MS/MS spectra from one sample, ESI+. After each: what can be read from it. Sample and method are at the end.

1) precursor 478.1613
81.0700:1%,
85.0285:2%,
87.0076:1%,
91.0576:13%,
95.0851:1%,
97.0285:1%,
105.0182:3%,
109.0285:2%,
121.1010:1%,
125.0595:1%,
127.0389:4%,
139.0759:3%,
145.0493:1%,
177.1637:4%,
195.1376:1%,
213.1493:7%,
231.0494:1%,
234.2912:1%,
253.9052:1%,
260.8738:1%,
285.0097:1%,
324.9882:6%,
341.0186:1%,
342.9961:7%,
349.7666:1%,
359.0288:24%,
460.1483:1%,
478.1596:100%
By mass alone: 139.0759 C8H11O2+, 127.0389 C6H7O3+, 109.0285 C6H5O2+, 105.0182 C3H5O4+, 85.0285 C4H5O2+. Observed at 3.6 min.

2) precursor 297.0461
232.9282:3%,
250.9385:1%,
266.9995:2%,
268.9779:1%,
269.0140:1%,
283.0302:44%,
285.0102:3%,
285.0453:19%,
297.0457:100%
Candidate ion formulas, none certain: C9H13O11+ 0.46; C13H14ClN2O2S+ 0.41. Observed at 3.5 min.

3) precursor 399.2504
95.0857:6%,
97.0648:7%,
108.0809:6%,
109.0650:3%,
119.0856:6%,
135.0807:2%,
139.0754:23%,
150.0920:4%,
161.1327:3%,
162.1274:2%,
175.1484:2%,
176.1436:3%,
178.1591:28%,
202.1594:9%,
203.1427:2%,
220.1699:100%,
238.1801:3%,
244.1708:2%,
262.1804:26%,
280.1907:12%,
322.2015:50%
Candidate ion formulas, none certain: C20H35N2O6+ 0.33. By mass alone: 119.0856 C9H11+, 108.0809 C7H10N+, 97.0648 C6H9O+, 95.0857 C7H11+. Observed at 4.3 min.

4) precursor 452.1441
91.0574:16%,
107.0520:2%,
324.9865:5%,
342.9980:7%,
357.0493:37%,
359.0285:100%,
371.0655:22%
Likely siloxane background ion. Observed at 4.5 min.

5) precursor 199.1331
81.0703:2%,
83.0493:2%,
83.0859:2%,
85.0651:4%,
91.0544:7% = C7H7+ (loss of C4H12O3),
92.0576:4%,
93.0700:8% = C7H9+ (loss of C4H10O3),
95.0857:13% = C7H11+ (loss of C4H8O3),
97.0645:3%,
100.0757:17%,
102.0914:8%,
107.0856:14% = C8H11+ (loss of C3H8O3),
109.0649:3%,
109.1012:3%,
111.0442:88% = C6H7O2+ (loss of C5H12O),
121.1015:3%,
125.0599:20% = C7H9O2+ (loss of C4H10O),
127.0752:4%,
135.0805:14% = C9H11O+ (loss of C2H8O2),
135.1170:27% = C10H15+ (loss of CH2O2 + H2O),
145.1014:16% = C11H13+ (loss of 3 H2O),
153.1275:7% = C10H17O+ (loss of CH2O2),
158.0031:3%,
158.1542:100%,
163.1120:28% = C11H15O+ (loss of 2 H2O),
181.1222:40% = C11H17O2+ (loss of H2O)
C11H19O3+; most likely C11H18O3 as [M+H]+. No structure assigned. Observed at 4.0 min.

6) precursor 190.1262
78.0011:12% = CH4NOS+ (loss of C8H16),
86.0966:6% = C5H12N+ (loss of C4H8OS),
107.0495:1%,
116.0532:1%,
134.0635:29% = C5H12NOS+ (loss of C4H8),
148.0788:2% = C6H14NOS+ (loss of C3H6),
149.0233:5%,
190.1261:100% = precursor
C9H20NOS+; most likely C9H19NOS as [M+H]+. No structure assigned. Observed at 3.5 min.

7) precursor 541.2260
79.0544:6% = C6H7+,
91.0542:5% = C7H7+,
93.0701:5% = C7H9+,
95.0355:4%,
109.0291:5% = C6H5O2+,
117.0699:21% = C9H9+,
131.0854:37% = C10H11+,
144.0937:6%,
145.0490:5% = C6H9O4+,
159.1169:72% = C12H15+,
174.0619:4%,
219.1391:5% = C14H19O2+,
301.1403:5% = C16H22NaO4+,
393.7439:4%,
407.0577:5%,
421.1841:23%,
481.2056:59% = C22H34NaO10+ (loss of C2H4O2),
541.2258:100% = precursor
Ion formula probably C24H38NaO12+. Observed at 4.4 min.

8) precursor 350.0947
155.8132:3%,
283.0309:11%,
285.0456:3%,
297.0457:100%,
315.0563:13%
Candidate ion formulas, none certain: C20H17NO3P+ 0.71; C21H17ClNO2+ 0.19. Neutral losses: H2O + NH3 to 315.0563. Observed at 3.5 min.

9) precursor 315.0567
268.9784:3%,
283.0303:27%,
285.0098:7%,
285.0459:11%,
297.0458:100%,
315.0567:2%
Candidate ion formulas, none certain: C9H15O12+ 0.78; C10H11N4O8+ 0.08. If right, neutral C9H14O12, [M+H]+. If C9H15O12+: fragments: 297.0458 C9H13O11+, 285.0459 C8H13O11+, 285.0098 C7H9O12+, 283.0303 C8H11O11+. Neutral losses: H2O to 297.0458, CH2O to 285.0459, CH4O to 283.0303. Observed at 3.5 min.

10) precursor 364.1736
80.0675:1%,
84.0809:1%,
93.0698:1%,
106.0651:3% = C7H8N+,
109.9159:1%,
120.0803:1%,
135.1163:1%,
162.1279:25% = C11H16N+,
198.7773:1%,
203.1273:1%,
244.1312:4% = C13H19NNaO2+ (loss of C4H8O4),
255.9224:1%,
304.1517:34% = C15H23NNaO4+ (loss of C2H4O2),
364.1734:100% = precursor
Ion formula probably C17H27NNaO6+. Observed at 4.2 min.

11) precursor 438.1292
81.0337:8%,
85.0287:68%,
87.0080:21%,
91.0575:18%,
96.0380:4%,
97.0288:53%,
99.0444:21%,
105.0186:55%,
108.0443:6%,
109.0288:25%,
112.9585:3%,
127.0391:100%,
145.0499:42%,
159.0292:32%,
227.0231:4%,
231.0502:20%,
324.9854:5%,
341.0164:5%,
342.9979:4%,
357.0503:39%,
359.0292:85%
By mass alone: 127.0391 C6H7O3+, 109.0288 C6H5O2+, 105.0186 C3H5O4+, 99.0444 C5H7O2+, 97.0288 C5H5O2+, 87.0080 C3H3O3+, 85.0287 C4H5O2+, 81.0337 C5H5O+. Observed at 4.0 min.

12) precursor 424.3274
81.0702:7% = C6H9+,
97.0648:3%,
99.0804:37% = C6H11O+,
101.0964:10% = C6H13O+,
111.1127:3%,
115.0756:34% = C6H11O2+,
117.0909:18% = C6H13O2+,
134.1041:3%,
157.1225:100% = C9H17O2+,
175.1328:6% = C9H19O3+,
214.8095:3%,
215.1645:4%,
407.3001:7% = C21H43O7+ (loss of NH3)
Tentatively C=CCOCC(C)OCC(C)OCC(C)OCC(C)OCC(C)OCC(C)O (C21H42O7, [M+NH4]+). Class: Organooxygen compounds. Observed at 4.5 min.
Possible structures for C21H42O7 [M+NH4]+ (probability): 0.63 C=CCOCC(C)OCC(C)OCC(C)OCC(C)OCC(C)OCC(C)O; 0.37 other

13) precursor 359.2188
95.0853:2%,
135.1169:11% = C10H15+,
138.1280:13% = C9H16N+,
142.0866:2%,
153.1274:13% = C10H17O+,
162.1281:12% = C11H16N+ (loss of C6H15NO6),
180.1384:100% = C11H18NO+ (loss of C6H13NO5),
198.1492:2%,
222.1492:12% = C13H20NO2+ (loss of C4H11NO4),
240.1596:8% = C13H22NO3+ (loss of C4H9NO3),
282.1700:43% = C15H24NO4+ (loss of C2H7NO2),
300.1797:6% = C15H26NO5+ (loss of C2H5NO)
Ion formula probably C17H31N2O6+. Another ion of the same compound would help confirm this. Observed at 4.3 min.

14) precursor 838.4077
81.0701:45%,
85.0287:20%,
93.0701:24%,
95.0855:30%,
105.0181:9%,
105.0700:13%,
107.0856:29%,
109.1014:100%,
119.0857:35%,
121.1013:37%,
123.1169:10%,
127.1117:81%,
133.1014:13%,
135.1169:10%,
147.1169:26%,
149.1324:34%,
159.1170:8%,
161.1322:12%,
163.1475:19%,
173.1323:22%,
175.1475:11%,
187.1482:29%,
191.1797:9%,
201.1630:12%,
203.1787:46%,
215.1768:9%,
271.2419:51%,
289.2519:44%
By mass alone: 173.1323 C13H17+, 163.1475 C12H19+, 161.1322 C12H17+, 159.1170 C12H15+, 149.1324 C11H17+, 147.1169 C11H15+, 135.1169 C10H15+, 133.1014 C10H13+, 123.1169 C9H15+, 121.1013 C9H13+, 119.0857 C9H11+, 109.1014 C8H13+, 107.0856 C8H11+, 105.0700 C8H9+, 105.0181 C3H5O4+, 95.0855 C7H11+, 93.0701 C7H9+, 85.0287 C4H5O2+, 81.0701 C6H9+. Observed at 3.7 min.

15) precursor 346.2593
79.0544:26% = C6H7+,
81.0700:43% = C6H9+,
91.0543:23% = C7H7+,
93.0699:52% = C7H9+,
95.0856:24% = C7H11+,
97.0651:8% = C6H9O+,
105.0699:28% = C8H9+,
107.0857:28% = C8H11+,
109.1013:16% = C8H13+,
117.0700:16% = C9H9+,
119.0854:33% = C9H11+,
121.1011:46% = C9H13+,
131.0858:25% = C10H11+,
133.1011:31% = C10H13+,
135.1169:14% = C10H15+,
145.1013:13% = C11H13+,
147.1167:22% = C11H15+ (loss of C7H21NO5),
149.0959:23% = C10H13O+ (loss of C8H23NO4),
159.1169:17% = C12H15+ (loss of C6H21NO5),
173.1180:8% = C9H17O3+ (loss of C9H19NO2),
189.1641:9% = C14H21+ (loss of C4H15NO5),
195.1379:47%,
213.1489:20% = C12H21O3+ (loss of C6H15NO2),
217.1588:19% = C15H21O+ (loss of C3H15NO4),
235.1689:60% = C15H23O2+ (loss of C3H13NO3),
257.1897:7% = C18H25O+ (loss of H11NO4),
275.2000:100% = C18H27O2+ (loss of H9NO3),
293.2107:15% = C18H29O3+ (loss of 2 H2O + NH3)
Tentatively the lipid FA 18:2;O3 (C18H32O5, [M+NH4]+). Observed at 3.6 min.

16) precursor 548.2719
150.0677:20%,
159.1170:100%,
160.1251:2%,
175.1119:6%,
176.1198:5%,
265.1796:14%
Candidate ion formulas, none certain: C25H42NO12+ 0.73. If right, neutral C25H38O12, [M+NH4]+. If C25H42NO12+: fragments: 265.1796 C16H25O3+, 175.1119 C12H15O+, 159.1170 C12H15+. Observed at 3.5 min.

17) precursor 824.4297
81.0701:82% = C6H9+,
83.0858:30% = C6H11+,
85.0287:19% = C4H5O2+,
93.0699:8% = C7H9+,
95.0856:100% = C7H11+,
97.0285:11% = C5H5O2+,
97.1015:8% = C7H13+,
105.0184:19% = C3H5O4+,
107.0852:8% = C8H11+,
109.1012:84% = C8H13+,
111.1169:31% = C8H15+,
123.1169:53% = C9H15+,
125.1327:9% = C9H17+,
127.0388:11% = C6H7O3+,
135.1167:8% = C10H15+,
137.1325:31% = C10H17+,
145.0494:6% = C6H9O4+,
149.1328:33% = C11H17+,
151.1486:25% = C11H19+,
163.1478:10% = C12H19+,
165.1638:6% = C12H21+,
177.1633:6% = C13H21+,
191.1808:7%,
205.1951:6% = C15H25+,
219.2101:6% = C16H27+,
275.2726:49% = C20H35+,
360.2313:6% = C25H30NO+,
541.3707:6%
Ion formula probably C38H66NO18+. Observed at 4.3 min.

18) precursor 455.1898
91.0546:3% = C7H7+,
105.0700:40% = C8H9+,
119.0858:55% = C9H11+,
147.0805:38% = C10H11O+,
193.1227:13% = C12H17O2+,
229.9839:2%,
275.1258:5% = C14H20NaO4+ (loss of C6H12O6),
335.1483:25%,
353.9603:3%,
355.1898:3%,
367.1383:5%,
395.1679:62% = C18H28NaO8+ (loss of C2H4O2),
455.1889:100% = precursor
C20H32NaO10+; most likely C20H32O10 as [M+Na]+. No structure assigned. Observed at 4.3 min.

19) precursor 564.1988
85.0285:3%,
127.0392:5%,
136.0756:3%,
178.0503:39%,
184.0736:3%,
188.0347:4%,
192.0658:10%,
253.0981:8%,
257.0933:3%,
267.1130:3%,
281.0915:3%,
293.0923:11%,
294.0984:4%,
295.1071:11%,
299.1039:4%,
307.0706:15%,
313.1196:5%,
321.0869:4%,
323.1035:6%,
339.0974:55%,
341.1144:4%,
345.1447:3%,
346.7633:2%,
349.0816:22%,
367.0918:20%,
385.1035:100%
Candidate ion formulas, none certain: C29H30N3O9+ 0.14. Observed at 4.1 min.

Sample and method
Source: Cucumis melo
Acquired on: Q Exactive
Material: leaf 1
Treatment: uninoculated control
Title: bacterized plants
